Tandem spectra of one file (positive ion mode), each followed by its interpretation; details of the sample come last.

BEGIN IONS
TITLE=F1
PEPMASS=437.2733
143.0880 5 C8H15S+
149.1318 5 C11H17+
171.0095 6
185.1312 6
213.1645 9 C16H21+
322.1249 6
337.2528 9 C24H33O+
353.7735 7
355.2634 100 C24H35O2+ (loss of CH6O2S)
356.2565 18
377.1636 6
382.2222 6
399.2288 7
407.1809 9
408.1769 9
409.1845 49
417.2354 5
419.2267 5
427.1862 20
434.2805 12
435.2559 7
435.2968 6
END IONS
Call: Ion formula probably C25H41O4S+. This scan alone may not settle the call. Observed at 4.9 min.

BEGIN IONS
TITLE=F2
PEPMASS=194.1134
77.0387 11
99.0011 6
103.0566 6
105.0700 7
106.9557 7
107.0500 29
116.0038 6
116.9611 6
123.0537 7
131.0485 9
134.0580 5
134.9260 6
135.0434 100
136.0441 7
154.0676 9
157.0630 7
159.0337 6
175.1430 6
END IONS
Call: Unassigned. Observed at 4.7 min.

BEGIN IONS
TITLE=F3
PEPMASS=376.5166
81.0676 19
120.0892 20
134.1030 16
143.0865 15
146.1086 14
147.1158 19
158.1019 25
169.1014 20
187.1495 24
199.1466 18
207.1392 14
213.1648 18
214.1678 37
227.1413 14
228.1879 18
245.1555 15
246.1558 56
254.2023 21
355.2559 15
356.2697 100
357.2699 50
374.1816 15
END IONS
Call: Fragments with one fitting formula: 169.1014 C13H13+, 143.0865 C11H11+. Observed at 5.0 min.

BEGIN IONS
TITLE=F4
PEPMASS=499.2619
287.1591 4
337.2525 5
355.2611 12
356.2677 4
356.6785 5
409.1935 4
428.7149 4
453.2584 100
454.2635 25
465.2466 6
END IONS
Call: Ranked ion formulas (unconfirmed): C28H39N2O4S+ (score 0.54, explains 62%). If right, neutral C28H38N2O4S, [M+H]+. If C28H39N2O4S+: assigned ions: 453.2584 C27H37N2O2S+, 409.1935 C24H29N2O2S+, 287.1591 C17H23N2S+. Observed at 4.9 min.

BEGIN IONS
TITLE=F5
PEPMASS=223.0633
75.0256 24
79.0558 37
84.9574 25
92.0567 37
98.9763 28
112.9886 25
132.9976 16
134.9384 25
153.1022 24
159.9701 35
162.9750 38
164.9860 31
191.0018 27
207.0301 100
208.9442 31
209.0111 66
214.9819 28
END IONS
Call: Ion formula probably C9H19S3+. This scan alone may not settle the call. Some main peaks are unassigned, so the spectrum may be mixed. Observed at 4.5 min.

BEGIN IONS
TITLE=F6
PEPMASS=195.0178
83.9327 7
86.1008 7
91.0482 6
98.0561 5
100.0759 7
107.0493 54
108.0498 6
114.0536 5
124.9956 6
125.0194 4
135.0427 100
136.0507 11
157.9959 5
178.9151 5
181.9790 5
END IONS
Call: Unassigned. Observed at 4.8 min.

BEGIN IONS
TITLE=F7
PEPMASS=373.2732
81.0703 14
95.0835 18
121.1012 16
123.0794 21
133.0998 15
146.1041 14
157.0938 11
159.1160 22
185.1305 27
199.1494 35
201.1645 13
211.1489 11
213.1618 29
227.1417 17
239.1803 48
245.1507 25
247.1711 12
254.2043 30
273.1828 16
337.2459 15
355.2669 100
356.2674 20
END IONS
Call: Composition C24H37O3+; not identified further. Observed at 4.8 min.

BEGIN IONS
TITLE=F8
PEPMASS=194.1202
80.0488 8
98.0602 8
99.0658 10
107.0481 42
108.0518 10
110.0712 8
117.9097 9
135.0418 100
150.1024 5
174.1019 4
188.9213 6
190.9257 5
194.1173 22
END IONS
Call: Not annotated. Observed at 5.1 min.

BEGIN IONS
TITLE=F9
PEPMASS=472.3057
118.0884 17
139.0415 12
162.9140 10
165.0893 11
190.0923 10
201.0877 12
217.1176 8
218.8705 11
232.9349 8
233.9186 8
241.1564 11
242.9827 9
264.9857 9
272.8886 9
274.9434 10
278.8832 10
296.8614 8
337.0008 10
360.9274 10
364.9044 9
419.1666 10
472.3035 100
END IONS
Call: Ion formula probably C26H43NNaO5+. This scan alone may not settle the call. Observed at 5.1 min.

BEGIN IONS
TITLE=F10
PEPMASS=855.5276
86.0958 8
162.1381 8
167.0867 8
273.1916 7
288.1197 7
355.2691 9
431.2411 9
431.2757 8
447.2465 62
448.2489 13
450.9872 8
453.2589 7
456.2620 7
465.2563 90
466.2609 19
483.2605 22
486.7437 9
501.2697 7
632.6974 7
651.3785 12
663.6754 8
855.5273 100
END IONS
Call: Fragments with one fitting formula: 86.0958 C5H12N+. Observed at 4.9 min.

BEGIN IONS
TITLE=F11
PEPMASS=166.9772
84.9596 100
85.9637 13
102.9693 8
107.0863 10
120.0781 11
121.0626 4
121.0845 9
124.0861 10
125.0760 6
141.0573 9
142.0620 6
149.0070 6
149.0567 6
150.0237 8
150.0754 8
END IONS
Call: Not annotated. Observed at 4.7 min.

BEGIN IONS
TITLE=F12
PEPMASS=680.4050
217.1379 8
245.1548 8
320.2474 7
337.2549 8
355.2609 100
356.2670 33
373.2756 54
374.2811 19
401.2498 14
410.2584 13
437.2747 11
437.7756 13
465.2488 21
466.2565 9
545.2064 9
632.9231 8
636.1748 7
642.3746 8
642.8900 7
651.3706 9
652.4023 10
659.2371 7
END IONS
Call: Ion formula probably C36H58NO11+. This scan alone may not settle the call. Observed at 4.9 min.

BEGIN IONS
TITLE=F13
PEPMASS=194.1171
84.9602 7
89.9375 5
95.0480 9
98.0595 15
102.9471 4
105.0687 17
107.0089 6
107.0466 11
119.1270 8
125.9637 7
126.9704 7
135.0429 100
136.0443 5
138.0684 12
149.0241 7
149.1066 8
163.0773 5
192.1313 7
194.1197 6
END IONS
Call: Ion C11H16NO2+, likely [M+H]+ of C11H15NO2; structure open. Observed at 5.0 min.

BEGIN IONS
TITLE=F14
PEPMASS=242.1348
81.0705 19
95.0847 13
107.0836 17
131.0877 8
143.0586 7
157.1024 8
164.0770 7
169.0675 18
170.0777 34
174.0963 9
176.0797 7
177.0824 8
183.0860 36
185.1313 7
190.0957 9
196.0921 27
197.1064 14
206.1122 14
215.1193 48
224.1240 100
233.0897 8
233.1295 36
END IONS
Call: Neutral losses: H2O to 224.1240, C2H6O to 196.0921. Observed at 4.9 min.

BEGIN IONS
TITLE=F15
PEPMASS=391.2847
81.0711 9
105.0690 18 C8H9+
107.0840 13
119.0847 15 C9H11+
133.0993 9
135.1150 8
145.1029 15
149.1330 16 C11H17+
159.1147 12
161.1319 14 C12H17+
163.1502 11
185.1308 9
199.1531 13
207.1336 9
213.1639 26 C16H21+
215.1770 11
241.2009 8
245.1552 14
259.1686 11 C17H23O2+
261.1880 9
355.2623 100 C24H35O2+ (loss of 2 H2O)
356.2706 31 C24H36O2+•
END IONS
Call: Composition C24H39O4+; not identified further. Class: Steroids and steroid derivatives. This scan alone may not settle the call. Observed at 4.8 min.
Candidates, with the chance of each: 7alpha-hydroxy-3-oxo-5beta-cholan-24-oate, CC(CCC(=O)O)C1CCC2C3C(O)CC4CC(=O)CCC4(C)C3CCC12C as [M+H]+ (6%) | cholic acid, CC(CCC(=O)O)C1CCC2C3C(O)CC4CC(O)CCC4(C)C3CC(O)C12C as [M+H-H2O]+ (5%) | 12alpha-hydroxy-3-oxo-5beta-cholan-24-oate, CC(CCC(=O)O)C1CCC2C3CCC4CC(=O)CCC4(C)C3CC(O)C12C as [M+H]+ (5%) | something else (84%)

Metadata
Sample origin: Enterococcus faecium
Instrument: maXis
Sample metadata: material: bacterial culture; extract: methanol; time: 72 h anaerobic incubation; method: polar C18 reverse phase, positive ESI, maXis Q-ToF; medium: reinforced clostridial medium with bile salts; strain: Enterococcus faecium E417
Study: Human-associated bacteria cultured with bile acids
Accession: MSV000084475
